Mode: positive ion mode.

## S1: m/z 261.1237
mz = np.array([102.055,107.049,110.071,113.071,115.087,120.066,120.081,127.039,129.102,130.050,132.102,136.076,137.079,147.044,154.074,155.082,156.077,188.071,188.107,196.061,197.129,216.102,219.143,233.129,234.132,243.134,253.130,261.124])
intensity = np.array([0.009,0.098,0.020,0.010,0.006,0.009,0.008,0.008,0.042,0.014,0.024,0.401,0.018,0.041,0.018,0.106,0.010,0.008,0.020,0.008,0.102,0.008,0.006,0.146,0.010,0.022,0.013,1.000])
Likely cyclo(tyrosyl-prolyl), O=C1NC(Cc2ccc(O)cc2)C(=O)N2CCCC12 or a close isomer (C14H16N2O3, [M+H]+). Class: Carboxylic acids and derivatives. RT = 1.5 min.
Annotated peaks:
m/z 107.049 C7H7O+
m/z 147.044 C9H7O2+
m/z 155.082 C7H11N2O2+
m/z 188.107 C12H14NO+
m/z 233.129 C13H17N2O2+
m/z 261.124 C14H17N2O3+ precursor
Possible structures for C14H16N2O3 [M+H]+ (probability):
0.81 cyclo(tyrosyl-prolyl), O=C1NC(Cc2ccc(O)cc2)C(=O)N2CCCC12
0.19 something else

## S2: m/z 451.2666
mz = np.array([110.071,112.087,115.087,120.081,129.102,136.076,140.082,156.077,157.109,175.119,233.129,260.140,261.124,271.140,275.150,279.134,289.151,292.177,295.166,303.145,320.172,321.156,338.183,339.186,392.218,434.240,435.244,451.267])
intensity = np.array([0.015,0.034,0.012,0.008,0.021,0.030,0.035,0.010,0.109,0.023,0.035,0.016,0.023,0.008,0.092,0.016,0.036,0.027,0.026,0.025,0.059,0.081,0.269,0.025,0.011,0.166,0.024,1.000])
[M+H]+ of C21H34N6O5; a weak lead is Arg-Tyr-Ile, CCC(C)C(NC(=O)C(Cc1ccc(O)cc1)NC(=O)C(N)CCCN=C(N)N)C(=O)O or something close to it. RT = 1.5 min.
Annotated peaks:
m/z 110.071 C5H8N3+
m/z 112.087 C5H10N3+
m/z 115.087 C5H11N2O+
m/z 140.082 C6H10N3O+
m/z 157.109 C6H13N4O+
m/z 175.119 C6H15N4O2+
m/z 233.129 C13H17N2O2+
m/z 260.140 C14H18N3O2+
m/z 261.124 C14H17N2O3+
m/z 275.150 C14H19N4O2+
m/z 279.134 C14H19N2O4+
m/z 289.151 C11H21N4O5+
m/z 292.177 C14H22N5O2+
m/z 295.166 C15H23N2O4+
m/z 303.145 C15H19N4O3+
m/z 320.172 C15H22N5O3+
m/z 321.156 C15H21N4O4+
m/z 338.183 C15H24N5O4+
m/z 392.218 C20H30N3O5+
m/z 434.240 C21H32N5O5+
m/z 451.267 C21H35N6O5+ precursor
Possible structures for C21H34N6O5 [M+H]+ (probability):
0.05 Arg-Tyr-Ile, CCC(C)C(NC(=O)C(Cc1ccc(O)cc1)NC(=O)C(N)CCCN=C(N)N)C(=O)O
0.05 Arg-Tyr-Leu, CC(C)CC(NC(=O)C(Cc1ccc(O)cc1)NC(=O)C(N)CCCN=C(N)N)C(=O)O
0.90 something else

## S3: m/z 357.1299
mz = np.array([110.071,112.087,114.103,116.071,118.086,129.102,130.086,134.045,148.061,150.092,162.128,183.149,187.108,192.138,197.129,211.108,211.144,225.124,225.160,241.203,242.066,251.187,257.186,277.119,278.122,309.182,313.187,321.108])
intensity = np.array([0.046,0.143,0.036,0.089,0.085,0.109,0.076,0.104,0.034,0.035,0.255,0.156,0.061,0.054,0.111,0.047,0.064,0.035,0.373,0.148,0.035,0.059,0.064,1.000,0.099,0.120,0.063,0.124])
Precursor loses 2 H2O to 321.108. Small ions: 130.086 C6H12NO2+, 118.086 C5H12NO2+, 116.071 C5H10NO2+, 112.087 C5H10N3+. Tentative formulas, best first: C15H21N2O8+ (score 0.19, explains 71%). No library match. RT = 1.5 min

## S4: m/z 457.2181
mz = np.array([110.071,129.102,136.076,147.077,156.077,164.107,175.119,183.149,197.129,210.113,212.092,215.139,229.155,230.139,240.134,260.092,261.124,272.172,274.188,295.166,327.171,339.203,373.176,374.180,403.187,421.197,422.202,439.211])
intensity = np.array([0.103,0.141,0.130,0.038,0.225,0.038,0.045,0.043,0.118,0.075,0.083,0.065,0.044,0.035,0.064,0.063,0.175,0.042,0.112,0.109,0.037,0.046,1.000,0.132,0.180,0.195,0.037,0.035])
Likely formula C21H32N2O9 ([M+H]+, ion C21H33N2O9+). A better scan would help confirm this. RT = 1.5 min.
Annotated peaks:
m/z 183.149 C10H19N2O+
m/z 197.129 C10H17N2O2+
m/z 210.113 C11H16NO3+
m/z 212.092 C10H14NO4+
m/z 215.139 C10H19N2O3+
m/z 229.155 C11H21N2O3+
m/z 261.124 C14H17N2O3+
m/z 295.166 C15H23N2O4+
m/z 373.176 C20H25N2O5+
m/z 403.187 C21H27N2O6+
m/z 421.197 C21H29N2O7+

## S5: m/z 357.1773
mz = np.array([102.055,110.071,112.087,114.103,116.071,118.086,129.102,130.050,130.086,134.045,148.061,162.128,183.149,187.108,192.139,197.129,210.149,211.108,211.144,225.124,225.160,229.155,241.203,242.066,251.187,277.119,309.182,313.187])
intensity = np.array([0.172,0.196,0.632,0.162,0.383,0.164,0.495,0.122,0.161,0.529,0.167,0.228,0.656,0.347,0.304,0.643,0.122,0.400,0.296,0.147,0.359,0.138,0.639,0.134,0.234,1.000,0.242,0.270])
Precursor loses CO2 to 313.187. Small ions: 162.128 C11H16N+, 148.061 C5H10NO4+, 130.086 C6H12NO2+, 130.050 C5H8NO3+, 118.086 C5H12NO2+, 116.071 C5H10NO2+, 114.103 C5H12N3+, 112.087 C5H10N3+, 110.071 C5H8N3+, 102.055 C4H8NO2+. Tentative formulas, best first: C15H25N4O6+ (score 0.42, explains 96%). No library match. RT = 1.5 min

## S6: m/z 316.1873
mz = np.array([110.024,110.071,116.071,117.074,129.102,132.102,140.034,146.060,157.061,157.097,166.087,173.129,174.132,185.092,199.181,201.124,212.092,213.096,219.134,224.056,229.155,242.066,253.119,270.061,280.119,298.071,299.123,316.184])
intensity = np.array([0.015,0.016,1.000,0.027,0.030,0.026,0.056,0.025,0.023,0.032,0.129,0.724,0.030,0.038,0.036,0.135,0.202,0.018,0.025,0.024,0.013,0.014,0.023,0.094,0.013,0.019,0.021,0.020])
[M+H]+ of C14H25N3O5; a weak lead is Leu-Ser-Pro, CC(C)CC(N)C(=O)NC(CO)C(=O)N1CCCC1C(=O)O or something close to it. Class: Carboxylic acids and derivatives. RT = 1.5 min.
Annotated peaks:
m/z 116.071 C5H10NO2+
m/z 140.034 C6H6NO3+
m/z 166.087 C9H12NO2+
m/z 173.129 C8H17N2O2+
m/z 201.124 C9H17N2O3+
m/z 212.092 C10H14NO4+
m/z 316.184 C14H26N3O5+ precursor

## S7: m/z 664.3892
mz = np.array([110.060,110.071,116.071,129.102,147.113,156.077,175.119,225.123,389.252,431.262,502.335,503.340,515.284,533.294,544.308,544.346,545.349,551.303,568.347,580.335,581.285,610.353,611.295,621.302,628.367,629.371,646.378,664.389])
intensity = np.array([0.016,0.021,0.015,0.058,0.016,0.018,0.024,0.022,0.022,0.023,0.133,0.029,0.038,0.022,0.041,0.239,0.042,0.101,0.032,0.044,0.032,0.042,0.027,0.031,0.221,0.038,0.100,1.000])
Precursor loses H2O to 646.378, 2 H2O to 628.367, C6H10O5 to 502.335. Small ions: 156.077 C6H10N3O2+, 147.113 C6H15N2O2+, 116.071 C5H10NO2+, 110.071 C5H8N3+, 110.060 C6H8NO+. No confident formula. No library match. RT = 1.5 min

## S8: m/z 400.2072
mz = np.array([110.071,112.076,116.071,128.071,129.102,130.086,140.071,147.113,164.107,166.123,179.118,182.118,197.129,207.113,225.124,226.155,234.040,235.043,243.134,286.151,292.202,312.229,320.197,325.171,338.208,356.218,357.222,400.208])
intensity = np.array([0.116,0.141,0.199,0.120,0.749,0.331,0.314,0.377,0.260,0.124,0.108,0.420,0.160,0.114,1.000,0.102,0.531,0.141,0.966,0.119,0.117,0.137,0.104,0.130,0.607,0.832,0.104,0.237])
Precursor loses CO2 to 356.218, C8H13NO5 to 197.129. Small ions: 166.123 C10H16NO+, 164.107 C10H14NO+, 147.113 C6H15N2O2+, 140.071 C7H10NO2+, 130.086 C6H12NO2+, 128.071 C6H10NO2+, 116.071 C5H10NO2+, 112.076 C6H10NO+, 110.071 C5H8N3+. Tentative formulas, best first: C18H30N3O7+ (score 0.08, explains 88%). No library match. RT = 1.5 min

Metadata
Sample origin: Filimonas sp. YR581
Instrument: Q Exactive
Extract: methanol-water (1:1)
Material: culture supernatant
Method: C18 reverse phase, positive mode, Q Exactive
Medium: R2A
Strain: Filimonas sp. YR581
Dataset: Populus trees 153 microbial isolates
Repository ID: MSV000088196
